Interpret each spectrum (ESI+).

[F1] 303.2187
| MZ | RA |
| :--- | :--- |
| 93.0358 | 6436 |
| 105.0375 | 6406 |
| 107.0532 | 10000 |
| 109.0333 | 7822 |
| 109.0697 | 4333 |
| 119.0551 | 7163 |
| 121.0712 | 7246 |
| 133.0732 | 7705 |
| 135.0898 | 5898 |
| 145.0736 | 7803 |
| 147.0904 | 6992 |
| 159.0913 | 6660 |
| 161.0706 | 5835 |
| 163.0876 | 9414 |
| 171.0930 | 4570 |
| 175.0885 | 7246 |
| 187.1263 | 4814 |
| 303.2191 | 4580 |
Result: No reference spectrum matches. No formula scored well. RT 0.7 min.

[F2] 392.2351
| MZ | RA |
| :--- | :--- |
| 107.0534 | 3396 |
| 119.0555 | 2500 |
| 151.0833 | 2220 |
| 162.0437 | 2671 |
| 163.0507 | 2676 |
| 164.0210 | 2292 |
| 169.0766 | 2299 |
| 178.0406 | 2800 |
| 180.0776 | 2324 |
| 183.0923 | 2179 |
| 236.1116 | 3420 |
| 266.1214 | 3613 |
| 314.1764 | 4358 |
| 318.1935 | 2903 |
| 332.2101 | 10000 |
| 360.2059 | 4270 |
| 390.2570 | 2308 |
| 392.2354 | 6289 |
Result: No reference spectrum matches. No formula scored well. Fragments with one fitting formula: 169.0766 C11H9N2+. RT 1.0 min.

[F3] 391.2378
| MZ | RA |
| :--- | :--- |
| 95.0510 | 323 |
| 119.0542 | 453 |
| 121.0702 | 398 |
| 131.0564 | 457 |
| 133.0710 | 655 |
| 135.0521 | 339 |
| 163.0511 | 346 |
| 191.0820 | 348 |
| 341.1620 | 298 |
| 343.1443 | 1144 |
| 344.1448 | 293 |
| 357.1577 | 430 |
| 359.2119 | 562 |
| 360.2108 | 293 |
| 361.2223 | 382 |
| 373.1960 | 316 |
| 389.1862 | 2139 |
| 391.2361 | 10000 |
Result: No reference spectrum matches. No formula scored well. Losses from the precursor: CH4O to 359.2119. RT 1.2 min.

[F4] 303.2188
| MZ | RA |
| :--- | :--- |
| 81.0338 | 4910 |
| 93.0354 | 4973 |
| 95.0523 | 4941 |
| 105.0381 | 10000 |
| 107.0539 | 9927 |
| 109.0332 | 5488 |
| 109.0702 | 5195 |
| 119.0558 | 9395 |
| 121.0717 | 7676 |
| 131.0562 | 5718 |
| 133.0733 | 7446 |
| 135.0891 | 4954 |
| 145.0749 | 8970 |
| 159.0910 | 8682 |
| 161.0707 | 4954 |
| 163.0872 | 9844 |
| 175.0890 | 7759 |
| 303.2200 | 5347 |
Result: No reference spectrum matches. No formula scored well. Fragments with one fitting formula: 81.0338 C5H5O+. RT 1.3 min.

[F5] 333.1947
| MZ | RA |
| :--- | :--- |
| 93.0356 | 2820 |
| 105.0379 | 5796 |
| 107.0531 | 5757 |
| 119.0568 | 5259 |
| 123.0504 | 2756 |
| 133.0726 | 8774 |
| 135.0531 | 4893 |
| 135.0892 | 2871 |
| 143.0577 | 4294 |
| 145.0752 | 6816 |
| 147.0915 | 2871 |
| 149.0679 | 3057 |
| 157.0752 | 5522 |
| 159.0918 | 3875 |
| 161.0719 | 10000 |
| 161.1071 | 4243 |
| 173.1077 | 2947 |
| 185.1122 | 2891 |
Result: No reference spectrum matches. No formula scored well. Fragments with one fitting formula: 161.1071 C10H13N2+. RT 1.5 min.

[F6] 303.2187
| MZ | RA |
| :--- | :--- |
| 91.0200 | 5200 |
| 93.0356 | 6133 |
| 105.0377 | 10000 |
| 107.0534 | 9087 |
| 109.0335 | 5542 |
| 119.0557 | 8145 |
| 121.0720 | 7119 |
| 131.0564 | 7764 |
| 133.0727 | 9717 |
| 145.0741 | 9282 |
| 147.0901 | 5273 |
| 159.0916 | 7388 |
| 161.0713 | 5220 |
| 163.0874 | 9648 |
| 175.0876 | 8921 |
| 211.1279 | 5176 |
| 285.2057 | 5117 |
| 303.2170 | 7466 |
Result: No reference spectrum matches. No formula scored well. RT 1.3 min.

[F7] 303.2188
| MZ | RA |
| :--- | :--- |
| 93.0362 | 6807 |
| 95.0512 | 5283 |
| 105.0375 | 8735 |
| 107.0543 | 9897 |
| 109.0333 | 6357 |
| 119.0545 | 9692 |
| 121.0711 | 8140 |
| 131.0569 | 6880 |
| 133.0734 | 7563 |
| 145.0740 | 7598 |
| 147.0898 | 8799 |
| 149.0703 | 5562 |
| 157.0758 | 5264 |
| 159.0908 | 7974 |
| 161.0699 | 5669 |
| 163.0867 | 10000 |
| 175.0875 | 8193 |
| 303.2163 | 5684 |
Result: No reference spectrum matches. No formula scored well. RT 1.3 min.

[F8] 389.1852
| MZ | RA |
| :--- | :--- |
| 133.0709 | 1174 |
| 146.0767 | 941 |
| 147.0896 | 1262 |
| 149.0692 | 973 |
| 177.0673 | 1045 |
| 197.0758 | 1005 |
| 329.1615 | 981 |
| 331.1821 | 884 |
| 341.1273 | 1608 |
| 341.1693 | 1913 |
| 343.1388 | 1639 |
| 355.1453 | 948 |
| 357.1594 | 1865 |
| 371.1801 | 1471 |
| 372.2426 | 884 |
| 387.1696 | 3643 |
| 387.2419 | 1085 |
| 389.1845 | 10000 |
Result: Ion formula probably C22H26N2NaO3+. This ion alone may not settle the call. RT 0.8 min.

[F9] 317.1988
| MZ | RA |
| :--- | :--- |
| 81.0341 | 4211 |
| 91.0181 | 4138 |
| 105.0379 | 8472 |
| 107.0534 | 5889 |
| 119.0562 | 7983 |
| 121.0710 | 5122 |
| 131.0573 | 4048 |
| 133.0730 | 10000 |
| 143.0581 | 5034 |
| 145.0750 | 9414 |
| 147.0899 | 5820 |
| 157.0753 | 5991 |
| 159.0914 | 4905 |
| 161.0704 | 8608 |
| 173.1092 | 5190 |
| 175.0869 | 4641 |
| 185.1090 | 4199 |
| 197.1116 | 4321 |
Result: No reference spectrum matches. No formula scored well. RT 1.1 min.

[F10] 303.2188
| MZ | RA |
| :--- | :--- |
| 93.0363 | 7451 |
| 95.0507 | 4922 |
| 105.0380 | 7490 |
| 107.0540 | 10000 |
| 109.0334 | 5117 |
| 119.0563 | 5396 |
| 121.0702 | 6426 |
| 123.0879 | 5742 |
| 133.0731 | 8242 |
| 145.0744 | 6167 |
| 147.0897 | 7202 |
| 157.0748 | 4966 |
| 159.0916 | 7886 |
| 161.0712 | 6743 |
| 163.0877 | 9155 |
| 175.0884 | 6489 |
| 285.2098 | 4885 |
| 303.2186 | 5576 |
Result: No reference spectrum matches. No formula scored well. RT 1.3 min.

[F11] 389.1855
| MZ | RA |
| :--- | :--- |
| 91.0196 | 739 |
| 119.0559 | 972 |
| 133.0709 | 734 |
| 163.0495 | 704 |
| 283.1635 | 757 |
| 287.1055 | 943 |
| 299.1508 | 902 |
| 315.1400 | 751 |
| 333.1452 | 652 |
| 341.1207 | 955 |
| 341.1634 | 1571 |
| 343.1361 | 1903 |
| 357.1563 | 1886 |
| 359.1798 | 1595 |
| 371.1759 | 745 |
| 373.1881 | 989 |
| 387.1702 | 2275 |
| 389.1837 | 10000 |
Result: Ion formula probably C24H25N2O3+. This scan alone may not settle the call. RT 0.9 min.

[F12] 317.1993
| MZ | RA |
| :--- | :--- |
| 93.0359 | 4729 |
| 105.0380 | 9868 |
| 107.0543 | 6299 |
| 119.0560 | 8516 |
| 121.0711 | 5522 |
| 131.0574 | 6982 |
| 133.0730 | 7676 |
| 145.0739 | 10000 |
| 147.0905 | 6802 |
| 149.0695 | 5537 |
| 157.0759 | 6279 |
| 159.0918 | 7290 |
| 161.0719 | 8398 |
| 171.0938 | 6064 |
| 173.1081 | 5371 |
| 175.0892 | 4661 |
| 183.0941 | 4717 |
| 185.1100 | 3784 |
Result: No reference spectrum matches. No formula scored well. RT 1.0 min.

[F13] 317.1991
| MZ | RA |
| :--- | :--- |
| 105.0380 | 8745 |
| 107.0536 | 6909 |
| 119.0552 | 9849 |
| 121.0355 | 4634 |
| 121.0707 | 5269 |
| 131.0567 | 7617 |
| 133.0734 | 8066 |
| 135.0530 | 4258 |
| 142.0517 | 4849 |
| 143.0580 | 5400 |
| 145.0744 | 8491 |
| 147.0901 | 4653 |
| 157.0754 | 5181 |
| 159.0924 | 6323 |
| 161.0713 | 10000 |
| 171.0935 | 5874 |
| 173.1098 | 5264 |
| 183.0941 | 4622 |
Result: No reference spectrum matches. No formula scored well. RT 1.1 min.

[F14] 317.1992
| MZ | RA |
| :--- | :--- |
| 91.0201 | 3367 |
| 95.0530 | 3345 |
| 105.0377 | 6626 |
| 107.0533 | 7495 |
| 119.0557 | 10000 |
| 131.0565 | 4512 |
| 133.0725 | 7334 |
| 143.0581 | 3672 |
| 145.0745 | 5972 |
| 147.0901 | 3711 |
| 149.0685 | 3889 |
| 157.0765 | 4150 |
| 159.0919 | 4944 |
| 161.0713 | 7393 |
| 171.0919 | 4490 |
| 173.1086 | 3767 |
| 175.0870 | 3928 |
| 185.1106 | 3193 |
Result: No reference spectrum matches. No formula scored well. RT 1.1 min.

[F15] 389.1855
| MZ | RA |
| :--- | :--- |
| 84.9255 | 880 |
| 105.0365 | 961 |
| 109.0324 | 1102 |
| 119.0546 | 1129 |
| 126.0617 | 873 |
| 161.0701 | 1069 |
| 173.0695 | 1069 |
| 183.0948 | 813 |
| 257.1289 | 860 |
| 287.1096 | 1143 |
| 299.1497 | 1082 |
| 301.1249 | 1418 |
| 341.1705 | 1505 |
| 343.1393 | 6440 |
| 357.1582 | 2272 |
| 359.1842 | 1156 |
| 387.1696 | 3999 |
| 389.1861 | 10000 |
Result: Ion formula probably C24H25N2O3+. This scan alone may not settle the call. RT 0.8 min.

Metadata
Organism or sample type: Sarcophyton glaucum
MS platform: maXis
This injection: material: soft coral crude extract; setting: Neco Channel; method: C18 reverse phase, ESI positive, maXis; extract: dichloromethane-methanol (1:1); latitude and longitude as deposited: 7.21 N, 134.38 E; strain: S. glaucum clade D
Study: Sarcophyton coral samples from Palau
